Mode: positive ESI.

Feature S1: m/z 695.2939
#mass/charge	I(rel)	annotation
169.101	4.6	C13H13+
195.115	3.7
253.162	13.7	C18H21O+
254.163	7.3
313.181	3.8
335.169	3.7
337.110	7.7
353.205	4.8
371.188	3.0
379.116	3.0
395.181	3.7	C22H28NaO5+
455.207	5.9
515.232	9.8
575.251	22.5
576.258	5.8
635.270	49.9
636.278	17.0
637.277	7.4
693.376	3.0
693.431	3.7
695.293	100.0	precursor
Assignment: Tentative composition C32H48NaO15+. A better scan would help confirm this. Confidence 0.75. Elutes at 5.5 min.

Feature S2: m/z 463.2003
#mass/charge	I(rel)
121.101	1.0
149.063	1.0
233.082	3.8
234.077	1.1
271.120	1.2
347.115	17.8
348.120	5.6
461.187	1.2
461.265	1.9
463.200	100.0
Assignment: Tentative composition C22H32NaO9+. A better scan would help confirm this. Elutes at 5.3 min.

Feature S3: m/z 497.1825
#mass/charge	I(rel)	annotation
105.035	2.8	C7H5O+
129.052	4.8	C4H10NaO3+
149.061	3.5	C9H9O2+
215.027	2.8
233.085	4.0
261.112	56.9
262.117	7.4
267.056	6.5
277.069	11.5
285.067	5.0
381.093	5.8	C19H18NaO7+
495.196	3.1
495.312	3.8
497.182	100.0	precursor
Assignment: Likely formula C25H30O9 ([M+Na]+, ion C25H30NaO9+). Class: Benzene and substituted derivatives. A better scan would help confirm this. Confidence 0.85. Elutes at 5.6 min.

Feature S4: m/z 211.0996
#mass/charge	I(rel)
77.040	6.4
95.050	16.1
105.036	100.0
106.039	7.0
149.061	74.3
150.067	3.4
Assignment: Tentative formulas, best first: C8H19O4S+ (56% of fragment height). Elutes at 5.4 min.

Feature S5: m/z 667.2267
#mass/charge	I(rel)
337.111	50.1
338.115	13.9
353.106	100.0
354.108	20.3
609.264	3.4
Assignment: Tentative formulas, best first: C35H36N2NaO10+ (86% of fragment height). Elutes at 5.2 min.

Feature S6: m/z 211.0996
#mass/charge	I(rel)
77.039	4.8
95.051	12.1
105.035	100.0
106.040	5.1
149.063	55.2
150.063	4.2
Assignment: Tentative formulas, best first: C8H19O4S+ (84% of fragment height). Fragments with one fitting formula: 95.051 C6H7O+. Elutes at 5.4 min.

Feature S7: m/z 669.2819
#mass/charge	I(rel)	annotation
143.086	3.2	C11H11+
169.105	6.5
185.135	2.3
209.141	2.8	C9H21O5+
227.146	15.5
228.149	4.4
287.170	5.9
337.110	55.1
338.111	10.4
339.114	2.0
353.104	65.0
354.109	12.4
355.110	2.1
369.172	6.5	C20H26NaO5+
429.192	8.4	C22H30NaO7+
430.197	2.5
489.218	12.1	C19H37O14+
490.216	7.1
549.236	28.6
550.241	10.6
609.261	60.7	C30H41O13+
610.263	21.8
611.256	4.6
669.281	100.0	precursor
Assignment: Tentative composition C30H46NaO15+. Confidence 0.69. Elutes at 5.3 min.

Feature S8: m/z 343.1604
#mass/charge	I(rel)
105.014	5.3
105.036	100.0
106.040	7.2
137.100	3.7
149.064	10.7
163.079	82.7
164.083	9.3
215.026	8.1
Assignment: Tentative composition C20H24ClN2O+. A better scan would help confirm this. Much of the strong signal is not assigned to this ion. Elutes at 5.1 min.

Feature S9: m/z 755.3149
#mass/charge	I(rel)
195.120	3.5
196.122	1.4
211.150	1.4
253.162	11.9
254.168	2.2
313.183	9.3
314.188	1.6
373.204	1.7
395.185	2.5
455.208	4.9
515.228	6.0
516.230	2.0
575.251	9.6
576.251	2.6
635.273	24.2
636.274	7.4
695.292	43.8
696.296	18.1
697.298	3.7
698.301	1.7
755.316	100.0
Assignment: Tentative composition C34H52NaO17+. Confidence 0.67. Elutes at 5.5 min.

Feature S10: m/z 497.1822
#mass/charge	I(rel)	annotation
129.055	2.4	C6H9O3+
135.079	2.5	C7H12NaO+
179.003	2.4
215.071	2.3
233.081	6.9
261.112	58.9
262.112	3.1
267.055	4.4
277.071	8.7
285.068	5.0
381.096	4.4	C19H18NaO7+
382.109	3.2
495.244	2.7
497.181	100.0	precursor
Assignment: Likely formula C25H30O9 ([M+Na]+, ion C25H30NaO9+). Class: Benzene and substituted derivatives. A better scan would help confirm this. Confidence 0.86. Elutes at 5.6 min.

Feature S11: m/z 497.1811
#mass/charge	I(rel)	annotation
105.034	1.0	C7H5O+
149.061	2.5	C9H9O2+
197.012	1.2
215.028	1.2
233.029	1.1
233.082	10.8	C13H13O4+
234.085	1.4
261.111	21.2
262.114	2.8
285.066	3.1
305.038	1.3
305.103	1.8
375.143	1.4
381.100	9.1	C19H18NaO7+
382.099	2.9
497.181	100.0	precursor
Assignment: Likely formula C25H30O9 ([M+Na]+, ion C25H30NaO9+). Class: Benzene and substituted derivatives. A better scan would help confirm this. Confidence 0.86. Elutes at 5.6 min.

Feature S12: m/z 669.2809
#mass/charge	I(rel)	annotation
143.085	2.8	C11H11+
169.104	8.7
209.137	3.0	C9H21O5+
227.146	18.5
228.151	4.9
287.169	6.7
309.151	3.1	C20H21O3+
337.109	17.9
338.112	3.9
353.104	15.3
354.109	3.7
369.174	6.7	C15H29O10+
429.195	8.7	C17H33O12+
430.200	2.5
489.216	15.8
490.217	3.7
549.237	27.9
550.241	9.3
609.259	57.9
610.261	19.2
611.265	3.0
669.281	100.0	precursor
Assignment: Tentative composition C30H46NaO15+. A better scan would help confirm this. Confidence 0.67. Elutes at 5.3 min.

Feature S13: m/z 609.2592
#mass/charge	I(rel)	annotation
143.087	9.7	C11H11+
144.094	3.0
145.104	2.6
157.102	2.6	C12H13+
169.104	7.6
171.118	3.4	C13H15+
183.118	3.2	C14H15+
227.146	20.2	C16H19O+
245.153	3.3
249.133	5.0	C11H21O6+
287.168	5.2	C18H23O3+
295.076	2.9
309.152	3.6
337.109	5.1	C11H22NaO10+
347.188	3.8	C20H27O5+
365.134	3.0	C11H25O13+
369.112	3.6
369.172	6.0
387.174	4.7	C20H28NaO6+
388.179	2.9
399.074	3.4
407.214	3.7
409.170	3.5
429.195	15.5	C17H33O12+
430.193	3.4
489.215	34.3
490.217	9.9
549.238	63.6
550.241	18.9
551.242	5.1
607.356	4.0
609.260	100.0	precursor
Assignment: Likely formula C28H42O13 ([M+Na]+, ion C28H42NaO13+). A better scan would help confirm this. Confidence 0.87. Elutes at 5.3 min.

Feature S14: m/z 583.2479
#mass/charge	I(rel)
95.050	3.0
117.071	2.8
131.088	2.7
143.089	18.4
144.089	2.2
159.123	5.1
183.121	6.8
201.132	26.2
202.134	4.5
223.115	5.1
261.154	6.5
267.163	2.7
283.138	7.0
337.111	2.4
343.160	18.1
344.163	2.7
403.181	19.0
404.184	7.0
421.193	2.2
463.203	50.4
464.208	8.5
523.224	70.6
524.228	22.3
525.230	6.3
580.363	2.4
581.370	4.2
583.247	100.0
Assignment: Neutral losses: C2H4O2 to 523.224, C6H12O6 to 403.181. Elutes at 5.0 min.

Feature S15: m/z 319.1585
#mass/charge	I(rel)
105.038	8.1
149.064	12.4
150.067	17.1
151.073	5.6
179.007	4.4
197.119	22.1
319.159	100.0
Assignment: Tentative formulas, best first: C16H23N4OS+ (89% of fragment height). Elutes at 5.1 min.

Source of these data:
Organism or sample type: Homo sapiens
Instrument: maXis
Preparation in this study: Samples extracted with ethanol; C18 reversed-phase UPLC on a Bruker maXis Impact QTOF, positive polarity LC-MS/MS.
Method: C18 RP-UPLC maXis Impact positive mode
Clinical group: healthy late preterm infant
Material: skin swab
Keywords: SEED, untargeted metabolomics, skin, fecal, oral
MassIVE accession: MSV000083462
